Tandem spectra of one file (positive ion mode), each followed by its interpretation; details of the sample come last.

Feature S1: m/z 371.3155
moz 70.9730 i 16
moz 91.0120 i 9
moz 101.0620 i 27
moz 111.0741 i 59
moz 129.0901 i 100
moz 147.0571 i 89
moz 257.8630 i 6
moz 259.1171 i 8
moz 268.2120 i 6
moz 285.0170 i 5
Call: Tentative composition C22H43O4+. Much of the strong signal is not assigned to this ion. Eluted at 436 s.

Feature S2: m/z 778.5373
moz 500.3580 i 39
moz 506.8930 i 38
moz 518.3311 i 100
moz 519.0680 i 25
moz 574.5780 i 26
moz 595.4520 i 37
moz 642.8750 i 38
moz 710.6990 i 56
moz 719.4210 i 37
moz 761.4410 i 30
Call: Tentative composition C44H77NO8P+. A better scan would help confirm this. Much of the strong signal is not assigned to this ion. Eluted at 433 s.

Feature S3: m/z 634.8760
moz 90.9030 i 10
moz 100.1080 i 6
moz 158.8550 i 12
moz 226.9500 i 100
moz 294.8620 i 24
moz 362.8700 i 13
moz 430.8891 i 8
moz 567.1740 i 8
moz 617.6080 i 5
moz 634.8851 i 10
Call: Reads as inorganic or metal-containing ion. Confidence 0.65. Eluted at 453 s.

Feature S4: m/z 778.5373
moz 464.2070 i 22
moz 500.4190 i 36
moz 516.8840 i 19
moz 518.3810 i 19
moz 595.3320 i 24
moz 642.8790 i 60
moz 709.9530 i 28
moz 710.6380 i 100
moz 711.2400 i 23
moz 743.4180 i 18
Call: Tentative composition C44H77NO8P+. Much of the strong signal is not assigned to this ion. Eluted at 437 s.

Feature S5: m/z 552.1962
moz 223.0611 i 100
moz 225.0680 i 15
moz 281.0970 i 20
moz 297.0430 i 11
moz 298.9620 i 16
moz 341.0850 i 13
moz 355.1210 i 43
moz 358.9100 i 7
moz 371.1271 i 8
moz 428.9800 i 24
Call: Reads as siloxane background ion. A better scan would help confirm this. Confidence 0.93. Eluted at 442 s.

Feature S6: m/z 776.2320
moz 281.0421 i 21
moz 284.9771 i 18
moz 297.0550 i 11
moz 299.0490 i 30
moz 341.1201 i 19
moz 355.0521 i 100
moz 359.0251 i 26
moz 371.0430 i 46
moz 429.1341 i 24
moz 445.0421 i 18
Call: Reads as siloxane background ion. A better scan would help confirm this. Confidence 0.93. Eluted at 453 s.

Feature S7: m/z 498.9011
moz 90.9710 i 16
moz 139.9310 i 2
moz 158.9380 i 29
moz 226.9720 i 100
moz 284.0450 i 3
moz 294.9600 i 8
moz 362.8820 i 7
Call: Reads as inorganic or metal-containing ion. Confidence 0.65. Eluted at 455 s.

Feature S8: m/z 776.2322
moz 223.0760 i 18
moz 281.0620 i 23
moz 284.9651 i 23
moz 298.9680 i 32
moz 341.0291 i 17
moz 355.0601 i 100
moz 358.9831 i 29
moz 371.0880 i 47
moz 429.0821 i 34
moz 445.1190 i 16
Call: Reads as siloxane background ion. A better scan would help confirm this. Confidence 0.93. Eluted at 449 s.

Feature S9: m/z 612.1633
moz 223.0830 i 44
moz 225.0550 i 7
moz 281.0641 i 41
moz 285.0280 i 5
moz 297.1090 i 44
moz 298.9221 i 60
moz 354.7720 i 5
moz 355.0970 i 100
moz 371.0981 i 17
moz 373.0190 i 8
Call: Reads as siloxane background ion. A better scan would help confirm this. Confidence 0.93. Eluted at 457 s.

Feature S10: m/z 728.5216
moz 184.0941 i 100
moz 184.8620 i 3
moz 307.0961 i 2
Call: Tentative composition C40H75NO8P+. A better scan would help confirm this. Eluted at 442 s.

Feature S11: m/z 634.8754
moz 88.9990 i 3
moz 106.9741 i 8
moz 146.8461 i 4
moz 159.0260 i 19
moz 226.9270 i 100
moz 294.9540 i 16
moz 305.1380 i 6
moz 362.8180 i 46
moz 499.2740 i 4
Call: Reads as inorganic or metal-containing ion. Confidence 0.65. Eluted at 440 s.

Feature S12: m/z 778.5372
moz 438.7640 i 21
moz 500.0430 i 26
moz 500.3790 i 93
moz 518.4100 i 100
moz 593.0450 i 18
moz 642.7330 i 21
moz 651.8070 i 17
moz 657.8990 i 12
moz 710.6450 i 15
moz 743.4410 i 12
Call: Probably PC 36:6, C44H76NO8P, as [M+H]+. Eluted at 429 s.

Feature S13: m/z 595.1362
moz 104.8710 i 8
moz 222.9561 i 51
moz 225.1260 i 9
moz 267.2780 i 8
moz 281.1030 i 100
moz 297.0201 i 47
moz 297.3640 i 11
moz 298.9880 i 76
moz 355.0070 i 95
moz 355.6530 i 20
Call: Tentative formulas, best first: C20H27N4O17+ (67% of fragment height). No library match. Eluted at 443 s.

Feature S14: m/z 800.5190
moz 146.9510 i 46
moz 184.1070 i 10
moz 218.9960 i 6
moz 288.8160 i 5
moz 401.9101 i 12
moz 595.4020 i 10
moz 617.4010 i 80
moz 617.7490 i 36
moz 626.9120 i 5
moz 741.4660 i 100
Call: Tentative composition C44H76NNaO8P+. A better scan would help confirm this. Eluted at 432 s.

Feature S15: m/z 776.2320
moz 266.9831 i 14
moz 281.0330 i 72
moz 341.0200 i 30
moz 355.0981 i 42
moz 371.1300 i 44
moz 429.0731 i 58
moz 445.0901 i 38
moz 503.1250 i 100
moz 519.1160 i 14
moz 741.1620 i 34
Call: Reads as siloxane background ion. A better scan would help confirm this. Confidence 0.93. Eluted at 445 s.

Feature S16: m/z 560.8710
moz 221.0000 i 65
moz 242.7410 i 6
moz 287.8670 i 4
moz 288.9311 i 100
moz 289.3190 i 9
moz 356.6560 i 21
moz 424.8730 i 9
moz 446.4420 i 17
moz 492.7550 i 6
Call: Reads as inorganic or metal-containing ion. Confidence 0.65. Eluted at 437 s.

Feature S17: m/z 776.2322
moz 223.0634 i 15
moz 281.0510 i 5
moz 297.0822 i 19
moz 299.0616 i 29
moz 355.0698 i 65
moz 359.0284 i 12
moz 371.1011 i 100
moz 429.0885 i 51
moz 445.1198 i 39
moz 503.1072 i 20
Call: Reads as siloxane background ion. Confidence 0.95. Eluted at 449 s.

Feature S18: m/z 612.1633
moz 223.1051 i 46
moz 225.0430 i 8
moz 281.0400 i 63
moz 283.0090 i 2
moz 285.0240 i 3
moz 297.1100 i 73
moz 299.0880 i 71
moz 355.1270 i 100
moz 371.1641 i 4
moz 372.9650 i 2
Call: Reads as siloxane background ion. A better scan would help confirm this. Confidence 0.93. Eluted at 432 s.

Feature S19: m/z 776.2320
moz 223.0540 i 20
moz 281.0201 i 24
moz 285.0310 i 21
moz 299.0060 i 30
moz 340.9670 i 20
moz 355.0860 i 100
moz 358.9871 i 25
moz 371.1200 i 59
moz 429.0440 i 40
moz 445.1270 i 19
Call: Reads as siloxane background ion. A better scan would help confirm this. Confidence 0.93. Eluted at 445 s.

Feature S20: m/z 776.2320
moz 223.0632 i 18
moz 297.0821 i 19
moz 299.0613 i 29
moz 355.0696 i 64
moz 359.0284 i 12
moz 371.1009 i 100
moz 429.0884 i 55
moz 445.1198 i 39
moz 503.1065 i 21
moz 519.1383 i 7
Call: Reads as siloxane background ion. Confidence 0.95. Eluted at 453 s.

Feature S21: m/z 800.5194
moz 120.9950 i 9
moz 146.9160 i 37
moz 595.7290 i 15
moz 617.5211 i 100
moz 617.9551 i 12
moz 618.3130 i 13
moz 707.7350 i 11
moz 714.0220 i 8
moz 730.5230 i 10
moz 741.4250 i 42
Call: The ion is C44H76NNaO8P+. A better scan would help confirm this. Eluted at 428 s.

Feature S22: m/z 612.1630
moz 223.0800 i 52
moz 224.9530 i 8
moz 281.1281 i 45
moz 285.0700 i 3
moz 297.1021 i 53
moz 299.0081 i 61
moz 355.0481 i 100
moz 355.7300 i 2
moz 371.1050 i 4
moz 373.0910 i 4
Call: Reads as siloxane background ion. A better scan would help confirm this. Confidence 0.93. Eluted at 440 s.

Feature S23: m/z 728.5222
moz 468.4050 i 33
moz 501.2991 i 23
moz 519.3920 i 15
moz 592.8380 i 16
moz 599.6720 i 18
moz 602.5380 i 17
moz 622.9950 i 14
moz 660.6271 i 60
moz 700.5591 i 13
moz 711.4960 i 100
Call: Tentative composition C40H75NO8P+. A better scan would help confirm this. Eluted at 450 s.

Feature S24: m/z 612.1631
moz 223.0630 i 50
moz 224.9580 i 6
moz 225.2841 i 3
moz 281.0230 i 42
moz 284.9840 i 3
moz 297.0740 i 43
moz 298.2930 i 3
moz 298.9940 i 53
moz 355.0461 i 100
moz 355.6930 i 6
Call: Reads as siloxane background ion. A better scan would help confirm this. Confidence 0.93. Eluted at 444 s.

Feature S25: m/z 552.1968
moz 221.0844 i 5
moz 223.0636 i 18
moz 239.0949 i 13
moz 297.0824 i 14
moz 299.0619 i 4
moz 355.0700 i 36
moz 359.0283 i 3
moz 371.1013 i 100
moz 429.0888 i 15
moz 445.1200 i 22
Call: Reads as siloxane background ion. Confidence 0.95. Eluted at 454 s.

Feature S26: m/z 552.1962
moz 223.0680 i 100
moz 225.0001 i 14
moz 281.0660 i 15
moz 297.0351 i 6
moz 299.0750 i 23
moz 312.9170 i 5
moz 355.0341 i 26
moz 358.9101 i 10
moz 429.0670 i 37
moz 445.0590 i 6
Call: Reads as siloxane background ion. A better scan would help confirm this. Confidence 0.93. Eluted at 438 s.

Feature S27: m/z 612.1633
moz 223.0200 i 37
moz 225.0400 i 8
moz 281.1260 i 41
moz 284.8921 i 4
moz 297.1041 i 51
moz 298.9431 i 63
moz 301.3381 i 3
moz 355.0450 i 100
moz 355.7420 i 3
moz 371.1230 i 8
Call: Reads as siloxane background ion. A better scan would help confirm this. Confidence 0.93. Eluted at 453 s.

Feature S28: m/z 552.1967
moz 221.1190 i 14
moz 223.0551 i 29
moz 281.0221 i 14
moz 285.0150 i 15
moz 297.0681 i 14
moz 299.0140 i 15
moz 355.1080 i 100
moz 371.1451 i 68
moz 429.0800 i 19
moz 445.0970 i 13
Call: Reads as siloxane background ion. A better scan would help confirm this. Confidence 0.93. Eluted at 450 s.

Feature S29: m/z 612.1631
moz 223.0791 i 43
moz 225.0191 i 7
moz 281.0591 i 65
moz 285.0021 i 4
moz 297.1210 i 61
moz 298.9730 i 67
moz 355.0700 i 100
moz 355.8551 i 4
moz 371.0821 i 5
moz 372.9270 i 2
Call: Reads as siloxane background ion. A better scan would help confirm this. Confidence 0.93. Eluted at 448 s.

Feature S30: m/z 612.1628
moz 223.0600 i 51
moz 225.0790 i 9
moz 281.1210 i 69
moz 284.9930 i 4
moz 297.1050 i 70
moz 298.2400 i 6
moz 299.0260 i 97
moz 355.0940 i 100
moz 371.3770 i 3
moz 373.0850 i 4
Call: Reads as siloxane background ion. A better scan would help confirm this. Confidence 0.93. Eluted at 436 s.

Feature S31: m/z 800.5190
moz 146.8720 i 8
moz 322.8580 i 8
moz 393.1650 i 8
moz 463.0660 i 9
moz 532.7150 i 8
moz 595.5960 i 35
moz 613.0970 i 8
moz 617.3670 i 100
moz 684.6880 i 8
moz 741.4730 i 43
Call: The ion is C44H76NNaO8P+. A better scan would help confirm this. Eluted at 436 s.

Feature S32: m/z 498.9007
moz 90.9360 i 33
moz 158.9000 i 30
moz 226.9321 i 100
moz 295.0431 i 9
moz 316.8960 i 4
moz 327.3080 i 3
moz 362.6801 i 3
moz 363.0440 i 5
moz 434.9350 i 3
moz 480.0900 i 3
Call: Reads as inorganic or metal-containing ion. A better scan would help confirm this. Confidence 0.74. Eluted at 431 s.

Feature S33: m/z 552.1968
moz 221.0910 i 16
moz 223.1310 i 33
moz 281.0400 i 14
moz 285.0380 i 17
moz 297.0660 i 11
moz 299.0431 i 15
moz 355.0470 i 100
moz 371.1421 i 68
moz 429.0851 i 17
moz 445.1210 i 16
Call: Reads as siloxane background ion. A better scan would help confirm this. Confidence 0.93. Eluted at 453 s.

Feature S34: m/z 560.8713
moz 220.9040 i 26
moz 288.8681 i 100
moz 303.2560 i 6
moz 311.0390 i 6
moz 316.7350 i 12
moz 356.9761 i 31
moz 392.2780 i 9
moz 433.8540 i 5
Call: Reads as inorganic or metal-containing ion. Confidence 0.65. Eluted at 443 s.

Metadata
Sample origin: Komagataella phaffii
Instrument: Orbitrap ID-X
Study design: Lipidomics of the yeast Komagataella phaffii by reverse-phase LC-MS/MS and MSn on an Orbitrap ID-X. The data set serves lipid annotation using MS3 fragmentation; no experimental groups are compared.
Method: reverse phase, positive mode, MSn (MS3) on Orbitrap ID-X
Material: yeast cells
Project: Komagataella phaffii lipids RP IDX
